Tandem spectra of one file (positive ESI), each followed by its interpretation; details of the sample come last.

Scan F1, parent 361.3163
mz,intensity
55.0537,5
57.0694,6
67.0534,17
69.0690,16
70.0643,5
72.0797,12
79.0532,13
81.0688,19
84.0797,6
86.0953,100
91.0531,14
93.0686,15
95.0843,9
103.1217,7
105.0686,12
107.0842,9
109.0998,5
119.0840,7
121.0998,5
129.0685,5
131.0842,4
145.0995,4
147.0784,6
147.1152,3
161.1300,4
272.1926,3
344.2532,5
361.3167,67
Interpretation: By mass alone: 69.0690 C5H9+, 67.0534 C5H7+, 57.0694 C4H9+, 55.0537 C4H7+. Formula: undetermined. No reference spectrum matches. Retention time: 373 s.

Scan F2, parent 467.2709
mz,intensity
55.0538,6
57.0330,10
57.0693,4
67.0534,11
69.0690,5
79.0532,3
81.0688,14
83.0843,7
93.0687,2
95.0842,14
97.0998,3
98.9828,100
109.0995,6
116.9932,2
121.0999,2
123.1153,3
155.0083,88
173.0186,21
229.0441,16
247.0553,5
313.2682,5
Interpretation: By mass alone: 69.0690 C5H9+, 67.0534 C5H7+, 57.0330 C3H5O+, 55.0538 C4H7+. Formula: undetermined. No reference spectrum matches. Retention time: 387 s.

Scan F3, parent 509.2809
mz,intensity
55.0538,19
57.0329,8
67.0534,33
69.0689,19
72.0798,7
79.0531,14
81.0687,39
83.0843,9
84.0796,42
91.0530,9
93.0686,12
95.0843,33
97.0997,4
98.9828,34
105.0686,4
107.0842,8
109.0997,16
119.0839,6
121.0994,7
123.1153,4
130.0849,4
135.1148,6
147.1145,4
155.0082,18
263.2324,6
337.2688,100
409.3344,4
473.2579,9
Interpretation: By mass alone: 72.0798 C4H10N+, 69.0689 C5H9+, 67.0534 C5H7+, 57.0329 C3H5O+, 55.0538 C4H7+. Formula: undetermined. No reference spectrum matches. Retention time: 397 s.

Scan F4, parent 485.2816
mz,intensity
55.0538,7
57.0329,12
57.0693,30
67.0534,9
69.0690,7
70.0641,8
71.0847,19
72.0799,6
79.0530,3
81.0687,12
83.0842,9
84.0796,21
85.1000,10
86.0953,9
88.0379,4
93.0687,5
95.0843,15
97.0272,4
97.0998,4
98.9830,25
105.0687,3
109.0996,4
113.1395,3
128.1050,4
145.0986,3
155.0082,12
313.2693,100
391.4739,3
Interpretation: By mass alone: 72.0799 C4H10N+, 71.0847 C5H11+, 69.0690 C5H9+, 67.0534 C5H7+, 57.0693 C4H9+, 57.0329 C3H5O+, 55.0538 C4H7+. Formula: undetermined. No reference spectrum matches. Retention time: 404 s.

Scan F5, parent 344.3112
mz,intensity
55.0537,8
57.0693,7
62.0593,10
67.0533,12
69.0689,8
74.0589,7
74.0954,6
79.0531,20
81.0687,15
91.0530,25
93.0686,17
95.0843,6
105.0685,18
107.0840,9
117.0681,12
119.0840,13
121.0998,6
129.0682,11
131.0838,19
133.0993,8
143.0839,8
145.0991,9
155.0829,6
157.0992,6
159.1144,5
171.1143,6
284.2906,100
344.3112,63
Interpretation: Mass differences fit C2H4O2 to 284.2906. By mass alone: 69.0689 C5H9+, 67.0533 C5H7+, 62.0593 C2H8NO+, 57.0693 C4H9+, 55.0537 C4H7+. Formula: undetermined. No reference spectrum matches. Retention time: 405 s.

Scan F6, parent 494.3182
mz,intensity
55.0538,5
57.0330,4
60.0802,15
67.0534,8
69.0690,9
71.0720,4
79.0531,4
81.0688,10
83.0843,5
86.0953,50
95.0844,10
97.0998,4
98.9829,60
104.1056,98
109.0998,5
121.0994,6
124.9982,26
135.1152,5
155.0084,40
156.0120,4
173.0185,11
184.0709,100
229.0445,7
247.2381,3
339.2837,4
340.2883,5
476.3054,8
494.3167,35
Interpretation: By mass alone: 69.0690 C5H9+, 67.0534 C5H7+, 60.0802 C3H10N+, 55.0538 C4H7+. Formula: undetermined. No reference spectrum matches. Retention time: 420 s.

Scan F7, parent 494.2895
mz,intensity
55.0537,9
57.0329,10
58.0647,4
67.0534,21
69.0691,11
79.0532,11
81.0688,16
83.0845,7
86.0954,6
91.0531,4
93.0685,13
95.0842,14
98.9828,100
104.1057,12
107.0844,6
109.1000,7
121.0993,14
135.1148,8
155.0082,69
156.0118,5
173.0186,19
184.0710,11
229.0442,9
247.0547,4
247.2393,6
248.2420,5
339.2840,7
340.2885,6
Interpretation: Best ion formula, uncertain: C23H45NO8P+. Retention time: 445 s.

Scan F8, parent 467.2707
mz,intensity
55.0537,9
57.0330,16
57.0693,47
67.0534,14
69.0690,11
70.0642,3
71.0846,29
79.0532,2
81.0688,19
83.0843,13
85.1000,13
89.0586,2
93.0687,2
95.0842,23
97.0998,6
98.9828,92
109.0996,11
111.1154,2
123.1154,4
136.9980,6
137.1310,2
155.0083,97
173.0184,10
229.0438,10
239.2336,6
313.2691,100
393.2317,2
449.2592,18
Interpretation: Mass differences fit H2O to 449.2592. By mass alone: 71.0846 C5H11+, 69.0690 C5H9+, 67.0534 C5H7+, 57.0693 C4H9+, 57.0330 C3H5O+, 55.0537 C4H7+. Formula: undetermined. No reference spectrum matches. Retention time: 456 s.

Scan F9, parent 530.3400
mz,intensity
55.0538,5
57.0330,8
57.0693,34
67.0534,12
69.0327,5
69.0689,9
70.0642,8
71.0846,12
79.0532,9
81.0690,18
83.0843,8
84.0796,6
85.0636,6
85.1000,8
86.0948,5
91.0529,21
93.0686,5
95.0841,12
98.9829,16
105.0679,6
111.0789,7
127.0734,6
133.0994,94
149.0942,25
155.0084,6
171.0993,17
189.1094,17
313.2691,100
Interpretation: By mass alone: 81.0690 C6H9+, 71.0846 C5H11+, 70.0642 C4H8N+, 69.0689 C5H9+, 67.0534 C5H7+, 57.0693 C4H9+, 57.0330 C3H5O+, 55.0538 C4H7+. Formula: undetermined. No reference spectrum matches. Retention time: 458 s.

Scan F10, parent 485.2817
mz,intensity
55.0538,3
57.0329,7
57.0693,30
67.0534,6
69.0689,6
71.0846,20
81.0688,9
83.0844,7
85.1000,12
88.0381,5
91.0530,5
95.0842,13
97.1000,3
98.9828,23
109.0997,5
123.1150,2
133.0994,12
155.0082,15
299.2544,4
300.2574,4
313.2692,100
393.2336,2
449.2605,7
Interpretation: By mass alone: 71.0846 C5H11+, 69.0689 C5H9+, 67.0534 C5H7+, 57.0693 C4H9+, 57.0329 C3H5O+. Formula: undetermined. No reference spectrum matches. Retention time: 464 s.

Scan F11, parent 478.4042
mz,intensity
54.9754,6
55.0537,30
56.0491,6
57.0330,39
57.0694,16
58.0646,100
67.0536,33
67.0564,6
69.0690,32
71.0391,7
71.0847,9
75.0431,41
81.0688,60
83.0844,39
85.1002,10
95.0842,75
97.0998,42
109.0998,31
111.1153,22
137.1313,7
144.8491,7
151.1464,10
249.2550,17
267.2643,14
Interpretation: By mass alone: 71.0847 C5H11+, 69.0690 C5H9+, 67.0536 C5H7+, 58.0646 C3H8N+, 57.0694 C4H9+, 57.0330 C3H5O+, 56.0491 C3H6N+, 55.0537 C4H7+. Formula: undetermined. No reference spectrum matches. Retention time: 484 s.

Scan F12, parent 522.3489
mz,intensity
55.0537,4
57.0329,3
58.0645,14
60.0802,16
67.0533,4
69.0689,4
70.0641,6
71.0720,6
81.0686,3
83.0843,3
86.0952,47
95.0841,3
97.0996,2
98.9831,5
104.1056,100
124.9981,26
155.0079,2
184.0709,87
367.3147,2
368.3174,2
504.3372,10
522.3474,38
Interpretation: Mass differences fit H2O to 504.3372. By mass alone: 60.0802 C3H10N+, 58.0645 C3H8N+. Formula: undetermined. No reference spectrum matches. Retention time: 499 s.

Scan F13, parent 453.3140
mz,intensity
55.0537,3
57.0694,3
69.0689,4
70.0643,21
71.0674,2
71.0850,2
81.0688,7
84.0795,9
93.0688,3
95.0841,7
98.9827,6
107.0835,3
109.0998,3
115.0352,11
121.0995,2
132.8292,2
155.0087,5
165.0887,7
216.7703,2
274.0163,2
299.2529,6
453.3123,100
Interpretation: By mass alone: 71.0850 C5H11+, 70.0643 C4H8N+, 57.0694 C4H9+, 55.0537 C4H7+. Formula: undetermined. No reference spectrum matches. Retention time: 502 s.

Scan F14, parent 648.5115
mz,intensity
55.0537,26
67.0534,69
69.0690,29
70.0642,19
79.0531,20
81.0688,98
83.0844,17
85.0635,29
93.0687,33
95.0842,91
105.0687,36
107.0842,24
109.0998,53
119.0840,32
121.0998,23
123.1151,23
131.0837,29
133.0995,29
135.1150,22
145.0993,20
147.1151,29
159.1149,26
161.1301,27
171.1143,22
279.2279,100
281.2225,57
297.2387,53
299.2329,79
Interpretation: By mass alone: 70.0642 C4H8N+, 69.0690 C5H9+, 67.0534 C5H7+, 55.0537 C4H7+. Formula: undetermined. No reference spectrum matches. Retention time: 512 s.

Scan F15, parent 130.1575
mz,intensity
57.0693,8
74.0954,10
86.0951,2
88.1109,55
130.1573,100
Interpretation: Mass differences fit C3H6 to 88.1109, C4H8 to 74.0954. By mass alone: 57.0693 C4H9+. Formula: undetermined. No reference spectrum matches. Retention time: 512 s.

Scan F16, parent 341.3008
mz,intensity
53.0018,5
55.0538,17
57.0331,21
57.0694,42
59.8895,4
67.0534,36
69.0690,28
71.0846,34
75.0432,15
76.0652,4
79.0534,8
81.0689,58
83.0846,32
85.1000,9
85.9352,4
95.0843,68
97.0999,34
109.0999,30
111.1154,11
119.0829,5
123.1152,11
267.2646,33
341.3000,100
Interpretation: By mass alone: 83.0846 C6H11+, 79.0534 C6H7+, 75.0432 C3H7O2+, 71.0846 C5H11+, 69.0690 C5H9+, 67.0534 C5H7+, 57.0694 C4H9+, 57.0331 C3H5O+, 55.0538 C4H7+. Formula: undetermined. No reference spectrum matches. Retention time: 515 s.

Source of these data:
Source: Mus musculus
Mass spectrometer: Q Exactive
Run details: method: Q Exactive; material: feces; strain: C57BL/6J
Study: Hyperglycemic Gut Antibiotic Resilience
Accession: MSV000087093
